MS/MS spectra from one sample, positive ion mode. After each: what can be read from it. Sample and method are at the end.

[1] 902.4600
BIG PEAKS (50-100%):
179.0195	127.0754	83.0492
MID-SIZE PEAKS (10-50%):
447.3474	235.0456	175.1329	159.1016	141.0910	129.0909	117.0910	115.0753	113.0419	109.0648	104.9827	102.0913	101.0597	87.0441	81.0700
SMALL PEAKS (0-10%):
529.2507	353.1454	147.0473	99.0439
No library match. No confident formula. By mass alone: 159.1016 C8H15O3+, 141.0910 C8H13O2+, 129.0909 C7H13O2+, 127.0754 C7H11O2+, 117.0910 C6H13O2+, 115.0753 C6H11O2+, 109.0648 C7H9O+, 102.0913 C5H12NO+, 101.0597 C5H9O2+, 99.0439 C5H7O2+, 87.0441 C4H7O2+, 83.0492 C5H7O+, 81.0700 C6H9+. Retention 7.8 min.

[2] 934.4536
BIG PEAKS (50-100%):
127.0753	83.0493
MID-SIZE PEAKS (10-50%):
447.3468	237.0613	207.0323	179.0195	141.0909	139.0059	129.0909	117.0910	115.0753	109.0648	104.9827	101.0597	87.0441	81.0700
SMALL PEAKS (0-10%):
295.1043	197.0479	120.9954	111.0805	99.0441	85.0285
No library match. No confident formula. By mass alone: 141.0909 C8H13O2+, 129.0909 C7H13O2+, 127.0753 C7H11O2+, 117.0910 C6H13O2+, 115.0753 C6H11O2+, 111.0805 C7H11O+, 109.0648 C7H9O+, 101.0597 C5H9O2+, 99.0441 C5H7O2+, 87.0441 C4H7O2+, 85.0285 C4H5O2+, 83.0493 C5H7O+, 81.0700 C6H9+. Retention 7.8 min.

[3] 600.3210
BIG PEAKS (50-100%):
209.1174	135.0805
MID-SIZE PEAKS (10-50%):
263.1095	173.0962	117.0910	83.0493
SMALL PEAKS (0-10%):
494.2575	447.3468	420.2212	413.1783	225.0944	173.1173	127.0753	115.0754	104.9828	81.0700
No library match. No confident formula. By mass alone: 173.1173 C9H17O3+, 135.0805 C9H11O+, 127.0753 C7H11O2+, 117.0910 C6H13O2+, 115.0754 C6H11O2+, 83.0493 C5H7O+. Retention 7.9 min.

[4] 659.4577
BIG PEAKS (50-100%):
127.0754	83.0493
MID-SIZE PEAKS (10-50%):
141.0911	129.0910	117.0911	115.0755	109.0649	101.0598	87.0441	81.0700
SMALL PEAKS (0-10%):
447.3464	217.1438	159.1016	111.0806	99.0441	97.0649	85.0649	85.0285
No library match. No confident formula. By mass alone: 159.1016 C8H15O3+, 141.0911 C8H13O2+, 129.0910 C7H13O2+, 127.0754 C7H11O2+, 117.0911 C6H13O2+, 115.0755 C6H11O2+, 111.0806 C7H11O+, 109.0649 C7H9O+, 101.0598 C5H9O2+, 99.0441 C5H7O2+, 87.0441 C4H7O2+, 85.0649 C5H9O+, 83.0493 C5H7O+, 81.0700 C6H9+. Retention 7.9 min.

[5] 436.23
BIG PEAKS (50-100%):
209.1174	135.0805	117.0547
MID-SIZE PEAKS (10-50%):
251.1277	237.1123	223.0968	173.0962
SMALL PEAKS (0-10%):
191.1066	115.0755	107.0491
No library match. No confident formula. By mass alone: 135.0805 C9H11O+, 117.0547 C5H9O3+, 115.0755 C6H11O2+, 107.0491 C7H7O+. Retention 7.9 min.

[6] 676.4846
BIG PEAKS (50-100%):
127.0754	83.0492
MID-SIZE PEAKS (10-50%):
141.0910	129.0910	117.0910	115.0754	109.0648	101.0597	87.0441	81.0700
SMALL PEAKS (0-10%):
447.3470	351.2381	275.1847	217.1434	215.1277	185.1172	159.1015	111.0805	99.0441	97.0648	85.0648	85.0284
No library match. No confident formula. By mass alone: 159.1015 C8H15O3+, 141.0910 C8H13O2+, 129.0910 C7H13O2+, 127.0754 C7H11O2+, 117.0910 C6H13O2+, 115.0754 C6H11O2+, 111.0805 C7H11O+, 109.0648 C7H9O+, 101.0597 C5H9O2+, 99.0441 C5H7O2+, 87.0441 C4H7O2+, 85.0648 C5H9O+, 85.0284 C4H5O2+, 83.0492 C5H7O+, 81.0700 C6H9+. Retention 7.8 min.

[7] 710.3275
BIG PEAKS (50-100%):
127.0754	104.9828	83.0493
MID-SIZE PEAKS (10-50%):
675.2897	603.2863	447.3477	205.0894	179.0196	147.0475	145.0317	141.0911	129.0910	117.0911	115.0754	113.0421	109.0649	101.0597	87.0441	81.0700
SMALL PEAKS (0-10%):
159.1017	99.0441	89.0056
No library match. No confident formula. By mass alone: 159.1017 C8H15O3+, 141.0911 C8H13O2+, 129.0910 C7H13O2+, 127.0754 C7H11O2+, 117.0911 C6H13O2+, 115.0754 C6H11O2+, 109.0649 C7H9O+, 101.0597 C5H9O2+, 99.0441 C5H7O2+, 87.0441 C4H7O2+, 83.0493 C5H7O+, 81.0700 C6H9+. Retention 7.8 min.

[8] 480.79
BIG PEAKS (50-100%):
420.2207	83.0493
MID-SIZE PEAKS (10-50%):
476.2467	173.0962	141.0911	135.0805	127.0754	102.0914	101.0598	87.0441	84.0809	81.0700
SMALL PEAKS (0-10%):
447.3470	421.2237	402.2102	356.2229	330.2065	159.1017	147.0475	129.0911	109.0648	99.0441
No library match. No confident formula. By mass alone: 159.1017 C8H15O3+, 141.0911 C8H13O2+, 135.0805 C9H11O+, 129.0911 C7H13O2+, 127.0754 C7H11O2+, 109.0648 C7H9O+, 102.0914 C5H12NO+, 101.0598 C5H9O2+, 99.0441 C5H7O2+, 87.0441 C4H7O2+, 84.0809 C5H10N+, 83.0493 C5H7O+, 81.0700 C6H9+. Retention 7.9 min.

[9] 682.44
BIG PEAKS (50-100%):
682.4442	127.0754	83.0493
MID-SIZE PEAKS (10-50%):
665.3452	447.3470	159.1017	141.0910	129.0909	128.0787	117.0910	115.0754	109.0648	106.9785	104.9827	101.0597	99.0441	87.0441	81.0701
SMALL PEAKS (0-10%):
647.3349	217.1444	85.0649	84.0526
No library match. No confident formula. By mass alone: 159.1017 C8H15O3+, 141.0910 C8H13O2+, 129.0909 C7H13O2+, 127.0754 C7H11O2+, 117.0910 C6H13O2+, 115.0754 C6H11O2+, 109.0648 C7H9O+, 101.0597 C5H9O2+, 99.0441 C5H7O2+, 87.0441 C4H7O2+, 85.0649 C5H9O+, 83.0493 C5H7O+, 81.0701 C6H9+. Retention 7.9 min.

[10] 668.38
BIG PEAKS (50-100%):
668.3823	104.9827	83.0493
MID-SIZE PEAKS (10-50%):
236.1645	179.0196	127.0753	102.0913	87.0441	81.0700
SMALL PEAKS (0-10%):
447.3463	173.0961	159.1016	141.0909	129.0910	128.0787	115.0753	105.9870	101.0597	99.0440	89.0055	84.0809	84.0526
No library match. No confident formula. By mass alone: 159.1016 C8H15O3+, 141.0909 C8H13O2+, 129.0910 C7H13O2+, 127.0753 C7H11O2+, 115.0753 C6H11O2+, 102.0913 C5H12NO+, 101.0597 C5H9O2+, 99.0440 C5H7O2+, 87.0441 C4H7O2+, 84.0809 C5H10N+, 83.0493 C5H7O+, 81.0700 C6H9+. Retention 7.9 min.

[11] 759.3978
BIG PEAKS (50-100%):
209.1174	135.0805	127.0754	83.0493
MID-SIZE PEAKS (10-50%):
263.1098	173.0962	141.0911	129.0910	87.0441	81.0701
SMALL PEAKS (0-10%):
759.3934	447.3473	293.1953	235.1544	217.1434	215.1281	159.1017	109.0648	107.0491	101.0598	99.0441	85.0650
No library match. No confident formula. By mass alone: 159.1017 C8H15O3+, 141.0911 C8H13O2+, 135.0805 C9H11O+, 129.0910 C7H13O2+, 127.0754 C7H11O2+, 109.0648 C7H9O+, 107.0491 C7H7O+, 101.0598 C5H9O2+, 99.0441 C5H7O2+, 87.0441 C4H7O2+, 83.0493 C5H7O+, 81.0701 C6H9+. Retention 7.8 min.

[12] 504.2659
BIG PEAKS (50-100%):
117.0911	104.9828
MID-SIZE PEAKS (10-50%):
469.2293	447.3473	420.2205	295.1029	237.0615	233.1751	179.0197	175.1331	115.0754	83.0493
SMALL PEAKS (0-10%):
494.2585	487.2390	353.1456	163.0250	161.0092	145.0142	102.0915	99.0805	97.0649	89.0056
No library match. No confident formula. By mass alone: 117.0911 C6H13O2+, 115.0754 C6H11O2+, 102.0915 C5H12NO+, 99.0805 C6H11O+, 97.0649 C6H9O+, 83.0493 C5H7O+. Retention 8.0 min.

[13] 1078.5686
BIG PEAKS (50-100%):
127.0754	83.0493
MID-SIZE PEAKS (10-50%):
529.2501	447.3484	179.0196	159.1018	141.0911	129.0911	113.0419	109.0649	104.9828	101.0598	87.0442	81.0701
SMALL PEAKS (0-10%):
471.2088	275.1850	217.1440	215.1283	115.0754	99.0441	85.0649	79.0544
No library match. No confident formula. By mass alone: 159.1018 C8H15O3+, 141.0911 C8H13O2+, 129.0911 C7H13O2+, 127.0754 C7H11O2+, 115.0754 C6H11O2+, 109.0649 C7H9O+, 101.0598 C5H9O2+, 99.0441 C5H7O2+, 87.0442 C4H7O2+, 85.0649 C5H9O+, 83.0493 C5H7O+, 81.0701 C6H9+, 79.0544 C6H7+. Retention 7.9 min.

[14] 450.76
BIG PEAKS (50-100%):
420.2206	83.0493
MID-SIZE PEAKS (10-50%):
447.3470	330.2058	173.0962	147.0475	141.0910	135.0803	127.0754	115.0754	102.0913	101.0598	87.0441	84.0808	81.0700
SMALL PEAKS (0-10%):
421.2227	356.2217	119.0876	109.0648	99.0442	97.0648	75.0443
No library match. No confident formula. By mass alone: 141.0910 C8H13O2+, 135.0803 C9H11O+, 127.0754 C7H11O2+, 115.0754 C6H11O2+, 109.0648 C7H9O+, 102.0913 C5H12NO+, 101.0598 C5H9O2+, 99.0442 C5H7O2+, 97.0648 C6H9O+, 87.0441 C4H7O2+, 84.0808 C5H10N+, 83.0493 C5H7O+, 81.0700 C6H9+, 75.0443 C3H7O2+. Retention 7.8 min.

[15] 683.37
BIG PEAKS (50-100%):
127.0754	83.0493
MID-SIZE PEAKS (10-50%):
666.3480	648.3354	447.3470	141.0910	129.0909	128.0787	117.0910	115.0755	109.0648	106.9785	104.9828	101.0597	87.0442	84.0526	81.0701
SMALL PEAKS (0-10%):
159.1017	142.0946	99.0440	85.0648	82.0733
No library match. No confident formula. By mass alone: 159.1017 C8H15O3+, 141.0910 C8H13O2+, 129.0909 C7H13O2+, 127.0754 C7H11O2+, 117.0910 C6H13O2+, 115.0755 C6H11O2+, 109.0648 C7H9O+, 101.0597 C5H9O2+, 99.0440 C5H7O2+, 87.0442 C4H7O2+, 85.0648 C5H9O+, 83.0493 C5H7O+, 81.0701 C6H9+. Retention 7.9 min.

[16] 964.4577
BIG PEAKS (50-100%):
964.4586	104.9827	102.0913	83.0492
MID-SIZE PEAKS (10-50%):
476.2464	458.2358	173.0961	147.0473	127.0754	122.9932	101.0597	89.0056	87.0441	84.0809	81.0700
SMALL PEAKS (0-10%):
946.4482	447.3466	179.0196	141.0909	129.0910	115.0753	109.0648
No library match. No confident formula. By mass alone: 141.0909 C8H13O2+, 129.0910 C7H13O2+, 127.0754 C7H11O2+, 115.0753 C6H11O2+, 109.0648 C7H9O+, 102.0913 C5H12NO+, 101.0597 C5H9O2+, 87.0441 C4H7O2+, 84.0809 C5H10N+, 83.0492 C5H7O+, 81.0700 C6H9+. Retention 7.9 min.

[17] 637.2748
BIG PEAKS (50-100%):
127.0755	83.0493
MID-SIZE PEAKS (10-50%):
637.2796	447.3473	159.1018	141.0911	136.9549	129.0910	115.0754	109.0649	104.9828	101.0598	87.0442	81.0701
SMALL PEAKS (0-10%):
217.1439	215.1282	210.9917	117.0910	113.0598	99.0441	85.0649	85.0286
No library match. No confident formula. By mass alone: 159.1018 C8H15O3+, 141.0911 C8H13O2+, 129.0910 C7H13O2+, 127.0755 C7H11O2+, 117.0910 C6H13O2+, 115.0754 C6H11O2+, 113.0598 C6H9O2+, 109.0649 C7H9O+, 101.0598 C5H9O2+, 99.0441 C5H7O2+, 87.0442 C4H7O2+, 85.0649 C5H9O+, 85.0286 C4H5O2+, 83.0493 C5H7O+, 81.0701 C6H9+. Retention 8.0 min.

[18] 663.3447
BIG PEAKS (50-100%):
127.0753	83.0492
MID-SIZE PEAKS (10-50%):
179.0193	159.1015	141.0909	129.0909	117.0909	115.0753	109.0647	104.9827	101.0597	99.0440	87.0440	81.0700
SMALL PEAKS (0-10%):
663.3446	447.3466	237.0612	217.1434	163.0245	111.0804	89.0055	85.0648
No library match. No confident formula. By mass alone: 159.1015 C8H15O3+, 141.0909 C8H13O2+, 129.0909 C7H13O2+, 127.0753 C7H11O2+, 117.0909 C6H13O2+, 115.0753 C6H11O2+, 111.0804 C7H11O+, 109.0647 C7H9O+, 101.0597 C5H9O2+, 99.0440 C5H7O2+, 87.0440 C4H7O2+, 85.0648 C5H9O+, 83.0492 C5H7O+, 81.0700 C6H9+. Retention 7.8 min.

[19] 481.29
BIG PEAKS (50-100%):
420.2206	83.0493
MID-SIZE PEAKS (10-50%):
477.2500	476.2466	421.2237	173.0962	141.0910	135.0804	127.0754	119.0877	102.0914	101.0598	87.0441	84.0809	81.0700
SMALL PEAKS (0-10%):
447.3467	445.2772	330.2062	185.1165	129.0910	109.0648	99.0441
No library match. No confident formula. By mass alone: 141.0910 C8H13O2+, 135.0804 C9H11O+, 129.0910 C7H13O2+, 127.0754 C7H11O2+, 109.0648 C7H9O+, 102.0914 C5H12NO+, 101.0598 C5H9O2+, 99.0441 C5H7O2+, 87.0441 C4H7O2+, 84.0809 C5H10N+, 83.0493 C5H7O+, 81.0700 C6H9+. Retention 7.9 min.

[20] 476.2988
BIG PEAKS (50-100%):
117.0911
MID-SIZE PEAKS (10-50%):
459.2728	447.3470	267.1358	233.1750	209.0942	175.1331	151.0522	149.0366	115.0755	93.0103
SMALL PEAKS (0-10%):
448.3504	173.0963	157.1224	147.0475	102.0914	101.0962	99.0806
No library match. No confident formula. By mass alone: 117.0911 C6H13O2+, 115.0755 C6H11O2+, 102.0914 C5H12NO+, 101.0962 C6H13O+, 99.0806 C6H11O+. Retention 8.0 min.

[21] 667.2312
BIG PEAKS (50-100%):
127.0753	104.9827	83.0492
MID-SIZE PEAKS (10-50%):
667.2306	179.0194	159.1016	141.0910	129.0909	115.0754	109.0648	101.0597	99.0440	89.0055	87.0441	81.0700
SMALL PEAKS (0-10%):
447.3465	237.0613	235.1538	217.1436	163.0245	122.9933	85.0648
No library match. No confident formula. By mass alone: 159.1016 C8H15O3+, 141.0910 C8H13O2+, 129.0909 C7H13O2+, 127.0753 C7H11O2+, 115.0754 C6H11O2+, 109.0648 C7H9O+, 101.0597 C5H9O2+, 99.0440 C5H7O2+, 87.0441 C4H7O2+, 85.0648 C5H9O+, 83.0492 C5H7O+, 81.0700 C6H9+. Retention 7.8 min.

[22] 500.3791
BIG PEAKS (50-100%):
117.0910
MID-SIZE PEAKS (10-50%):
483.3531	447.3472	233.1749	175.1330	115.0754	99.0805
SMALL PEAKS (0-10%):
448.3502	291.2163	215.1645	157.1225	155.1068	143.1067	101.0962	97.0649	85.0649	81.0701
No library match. No confident formula. By mass alone: 157.1225 C9H17O2+, 117.0910 C6H13O2+, 115.0754 C6H11O2+, 101.0962 C6H13O+, 99.0805 C6H11O+, 85.0649 C5H9O+, 81.0701 C6H9+. Retention 7.9 min.

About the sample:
Source given for the study: environmental samples
Mass spectrometer: Q Exactive
Preparation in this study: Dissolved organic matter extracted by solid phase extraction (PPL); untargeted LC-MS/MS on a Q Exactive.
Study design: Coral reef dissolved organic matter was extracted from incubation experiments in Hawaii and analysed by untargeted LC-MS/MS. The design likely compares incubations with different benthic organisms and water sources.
Sample: material: coral reef dissolved organic matter (PPL extract); setting: coral reef incubation experiment; extract: solid phase extraction PPL
Title: Coral reef DOM - REACTOME Hawaii 2017
